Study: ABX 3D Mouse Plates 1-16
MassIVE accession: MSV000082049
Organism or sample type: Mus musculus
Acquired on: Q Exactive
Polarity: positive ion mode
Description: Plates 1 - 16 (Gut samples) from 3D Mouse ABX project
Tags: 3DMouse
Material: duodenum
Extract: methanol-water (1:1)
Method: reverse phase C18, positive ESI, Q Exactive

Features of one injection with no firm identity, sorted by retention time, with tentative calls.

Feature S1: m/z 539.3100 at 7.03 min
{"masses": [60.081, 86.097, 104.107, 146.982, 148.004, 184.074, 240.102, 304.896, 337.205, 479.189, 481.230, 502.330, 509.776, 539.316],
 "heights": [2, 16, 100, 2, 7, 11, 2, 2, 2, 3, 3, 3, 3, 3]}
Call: Small ions: 104.107 C5H14NO+, 86.097 C5H12N+.

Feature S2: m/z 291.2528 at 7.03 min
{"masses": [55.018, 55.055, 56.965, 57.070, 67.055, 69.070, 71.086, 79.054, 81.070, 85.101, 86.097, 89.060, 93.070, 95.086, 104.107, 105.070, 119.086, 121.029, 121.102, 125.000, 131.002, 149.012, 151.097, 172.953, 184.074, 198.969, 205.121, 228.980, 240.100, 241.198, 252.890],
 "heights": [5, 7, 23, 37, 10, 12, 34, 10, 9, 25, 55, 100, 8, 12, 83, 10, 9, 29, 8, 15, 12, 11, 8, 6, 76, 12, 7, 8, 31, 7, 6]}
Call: Small ions: 151.097 C6H15O4+, 89.060 C4H9O2+, 86.097 C5H12N+, 85.101 C6H13+, 81.070 C6H9+, 79.054 C6H7+, 71.086 C5H11+, 69.070 C5H9+, 67.055 C5H7+, 57.070 C4H9+, 55.055 C4H7+, 55.018 C3H3O+.

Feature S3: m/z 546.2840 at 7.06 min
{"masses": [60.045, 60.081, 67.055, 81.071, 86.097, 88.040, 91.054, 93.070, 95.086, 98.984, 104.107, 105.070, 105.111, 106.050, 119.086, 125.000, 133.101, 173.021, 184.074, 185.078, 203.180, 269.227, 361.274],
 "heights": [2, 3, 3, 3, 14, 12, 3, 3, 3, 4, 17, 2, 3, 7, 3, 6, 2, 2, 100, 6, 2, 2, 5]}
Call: Tentative composition C26H45NO9P+. This spectrum alone may not be enough to confirm it.
Assigned peaks: m/z 86.097 C5H12N+; m/z 88.040 C3H6NO2+; m/z 104.107 C5H14NO+; m/z 106.050 C3H8NO3+; m/z 125.000 C2H6O4P+; m/z 184.074 C5H15NO4P+; m/z 361.274 C23H37O3+

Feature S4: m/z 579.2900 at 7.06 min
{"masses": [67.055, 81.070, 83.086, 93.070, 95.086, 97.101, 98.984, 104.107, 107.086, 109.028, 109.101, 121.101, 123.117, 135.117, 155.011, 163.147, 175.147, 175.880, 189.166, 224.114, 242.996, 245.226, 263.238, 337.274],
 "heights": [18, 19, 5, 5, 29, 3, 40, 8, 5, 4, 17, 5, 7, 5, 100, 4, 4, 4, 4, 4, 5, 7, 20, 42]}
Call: Tentative composition C27H48O11P+.
Assigned peaks: m/z 67.055 C5H7+; m/z 81.070 C6H9+; m/z 83.086 C6H11+; m/z 93.070 C7H9+; m/z 95.086 C7H11+; m/z 98.984 H4O4P+; m/z 107.086 C8H11+; m/z 109.028 C6H5O2+; m/z 109.101 C8H13+; m/z 121.101 C9H13+; m/z 123.117 C9H15+; m/z 135.117 C10H15+; m/z 155.011 C3H8O5P+; m/z 245.226 C18H29+; m/z 263.238 C18H31O+; m/z 337.274 C21H37O3+

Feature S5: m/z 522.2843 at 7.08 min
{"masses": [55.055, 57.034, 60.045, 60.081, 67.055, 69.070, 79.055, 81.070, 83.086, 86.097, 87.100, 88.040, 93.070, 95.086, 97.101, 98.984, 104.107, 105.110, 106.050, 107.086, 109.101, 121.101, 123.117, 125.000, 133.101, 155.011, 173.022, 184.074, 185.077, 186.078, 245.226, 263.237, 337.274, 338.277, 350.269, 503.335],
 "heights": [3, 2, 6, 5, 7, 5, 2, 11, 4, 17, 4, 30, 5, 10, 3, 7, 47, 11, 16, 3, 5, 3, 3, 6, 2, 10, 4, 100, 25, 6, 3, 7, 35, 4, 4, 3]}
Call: Small ions: 106.050 C3H8NO3+, 104.107 C5H14NO+, 95.086 C7H11+, 88.040 C3H6NO2+, 86.097 C5H12N+, 81.070 C6H9+, 69.070 C5H9+, 67.055 C5H7+, 60.045 C2H6NO+.

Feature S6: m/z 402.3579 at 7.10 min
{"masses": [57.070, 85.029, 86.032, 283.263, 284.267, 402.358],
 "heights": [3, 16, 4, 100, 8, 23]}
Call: Tentative composition C23H48NO4+.
Assigned peaks: m/z 85.029 C4H5O2+; m/z 283.263 C18H35O2+; m/z 402.358 C23H48NO4+ precursor

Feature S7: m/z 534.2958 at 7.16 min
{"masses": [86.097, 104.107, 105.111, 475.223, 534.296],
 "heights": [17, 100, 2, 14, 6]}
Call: Probably LPC 16:0, C24H50NO7P, as [M+K]+.
Assigned peaks: m/z 86.097 C5H12N+; m/z 104.107 C5H14NO+; m/z 475.223 C21H41KO7P+; m/z 534.296 C24H50KNO7P+ precursor

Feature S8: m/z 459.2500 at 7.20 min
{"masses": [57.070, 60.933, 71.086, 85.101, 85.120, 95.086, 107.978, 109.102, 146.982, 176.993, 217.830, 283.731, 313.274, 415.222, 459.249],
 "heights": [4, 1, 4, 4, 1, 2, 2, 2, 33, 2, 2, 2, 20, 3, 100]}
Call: Tentative composition C21H41NaO7P+.
Ranked candidates for C21H41O7P [M+Na]+: CCCCCCCCCCCCCCCC(=O)OCC(O)COP1(=O)OCCO1 (in silico) (0.12); other (0.88)
Assigned peaks: m/z 57.070 C4H9+; m/z 71.086 C5H11+; m/z 85.101 C6H13+; m/z 95.086 C7H11+; m/z 109.102 C8H13+; m/z 146.982 C2H5NaO4P+; m/z 176.993 C3H7NaO5P+; m/z 313.274 C19H37O3+; m/z 415.222 C19H37NaO6P+; m/z 459.249 C21H41NaO7P+ precursor

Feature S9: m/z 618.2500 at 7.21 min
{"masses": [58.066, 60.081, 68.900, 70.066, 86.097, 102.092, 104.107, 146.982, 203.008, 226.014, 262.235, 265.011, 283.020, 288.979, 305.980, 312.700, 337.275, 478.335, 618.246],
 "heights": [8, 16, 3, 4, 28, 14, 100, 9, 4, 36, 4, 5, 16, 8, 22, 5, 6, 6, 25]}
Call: Small ions: 104.107 C5H14NO+, 102.092 C5H12NO+, 86.097 C5H12N+, 60.081 C3H10N+, 58.066 C3H8N+.

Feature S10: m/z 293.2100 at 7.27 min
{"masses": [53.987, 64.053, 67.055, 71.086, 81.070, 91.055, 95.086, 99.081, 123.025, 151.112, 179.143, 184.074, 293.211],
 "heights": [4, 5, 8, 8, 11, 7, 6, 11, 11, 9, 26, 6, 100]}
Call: Small ions: 151.112 C10H15O+, 99.081 C6H11O+, 95.086 C7H11+, 91.055 C7H7+, 81.070 C6H9+, 71.086 C5H11+, 67.055 C5H7+.

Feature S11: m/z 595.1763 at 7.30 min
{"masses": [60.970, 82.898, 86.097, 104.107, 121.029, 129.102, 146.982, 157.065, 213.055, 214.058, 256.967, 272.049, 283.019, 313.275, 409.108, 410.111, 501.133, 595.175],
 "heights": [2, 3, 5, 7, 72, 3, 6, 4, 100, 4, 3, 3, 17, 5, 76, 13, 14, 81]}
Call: Tentative composition C38H27O7+.
Assigned peaks: m/z 121.029 C7H5O2+; m/z 213.055 C13H9O3+; m/z 409.108 C26H17O5+; m/z 501.133 C32H21O6+; m/z 595.175 C38H27O7+ precursor

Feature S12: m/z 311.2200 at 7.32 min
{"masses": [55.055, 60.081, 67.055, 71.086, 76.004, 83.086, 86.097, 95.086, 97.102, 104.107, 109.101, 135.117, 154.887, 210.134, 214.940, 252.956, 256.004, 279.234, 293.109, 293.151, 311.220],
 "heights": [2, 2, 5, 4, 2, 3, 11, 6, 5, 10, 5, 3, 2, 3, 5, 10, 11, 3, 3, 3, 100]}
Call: Small ions: 135.117 C10H15+, 109.101 C8H13+, 104.107 C5H14NO+, 97.102 C7H13+, 95.086 C7H11+, 86.097 C5H12N+, 71.086 C5H11+, 67.055 C5H7+, 60.081 C3H10N+, 55.055 C4H7+.

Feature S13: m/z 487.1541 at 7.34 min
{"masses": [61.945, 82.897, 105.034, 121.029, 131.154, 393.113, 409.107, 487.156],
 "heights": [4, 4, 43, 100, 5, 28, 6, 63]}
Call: Tentative composition C32H23O5+.
Assigned peaks: m/z 105.034 C7H5O+; m/z 121.029 C7H5O2+; m/z 393.113 C26H17O4+; m/z 409.107 C26H17O5+; m/z 487.156 C32H23O5+ precursor

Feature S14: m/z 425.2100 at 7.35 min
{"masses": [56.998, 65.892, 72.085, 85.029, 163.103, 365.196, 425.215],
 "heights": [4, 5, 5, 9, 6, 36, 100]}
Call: Small ions: 85.029 C4H5O2+, 56.998 C2HO2+. Tentative formulas, best first: C22H34O6P+ 0.11.

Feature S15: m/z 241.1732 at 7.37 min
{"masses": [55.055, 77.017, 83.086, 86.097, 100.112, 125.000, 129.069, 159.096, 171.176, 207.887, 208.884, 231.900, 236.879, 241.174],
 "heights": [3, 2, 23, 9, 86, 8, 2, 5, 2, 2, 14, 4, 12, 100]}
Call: Likely N,N'-Dicyclohexylthiourea, S=C(NC1CCCCC1)NC1CCCCC1 or a close isomer (C13H24N2S, [M+H]+). Likely class: Thioureas.
Ranked candidates for C13H24N2S [M+H]+: N,N'-Dicyclohexylthiourea, S=C(NC1CCCCC1)NC1CCCCC1 (0.40); other (0.60)
Assigned peaks: m/z 83.086 C6H11+; m/z 86.097 C5H12N+; m/z 100.112 C6H14N+; m/z 159.096 C7H15N2S+; m/z 241.174 C13H25N2S+ precursor

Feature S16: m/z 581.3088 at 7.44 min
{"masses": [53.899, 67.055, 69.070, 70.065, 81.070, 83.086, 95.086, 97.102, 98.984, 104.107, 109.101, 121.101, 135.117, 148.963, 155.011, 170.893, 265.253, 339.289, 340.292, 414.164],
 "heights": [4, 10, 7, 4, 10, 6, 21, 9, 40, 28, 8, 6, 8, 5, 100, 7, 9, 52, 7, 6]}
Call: A weak lead: LPI 18:1, C27H51O12P, [M+H-H2O]+.
Assigned peaks: m/z 67.055 C5H7+; m/z 69.070 C5H9+; m/z 81.070 C6H9+; m/z 83.086 C6H11+; m/z 95.086 C7H11+; m/z 97.102 C7H13+; m/z 98.984 H4O4P+; m/z 109.101 C8H13+; m/z 121.101 C9H13+; m/z 135.117 C10H15+; m/z 148.963 C3H2O5P+; m/z 155.011 C3H8O5P+; m/z 265.253 C18H33O+; m/z 339.289 C21H39O3+
